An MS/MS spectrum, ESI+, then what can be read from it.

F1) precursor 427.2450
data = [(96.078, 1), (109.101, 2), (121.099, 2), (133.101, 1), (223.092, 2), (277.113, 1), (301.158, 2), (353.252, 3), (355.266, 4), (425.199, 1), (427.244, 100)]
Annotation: Ion formula C24H36NaO5+; adduct and structure open. Another ion of the same compound would help confirm this. RT = 4.9 min

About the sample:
Species: Homo sapiens
Instrument: maXis
Preparation in this study: Stool extracted overnight at 4 C in 70% methanol with sulfamethoxazole standard, diluted 1:4; Kinetex C18 UPLC, Bruker maxis qTOF, positive mode, data-dependent MS2.
Material: feces
Clinical group: ulcerative colitis
Project: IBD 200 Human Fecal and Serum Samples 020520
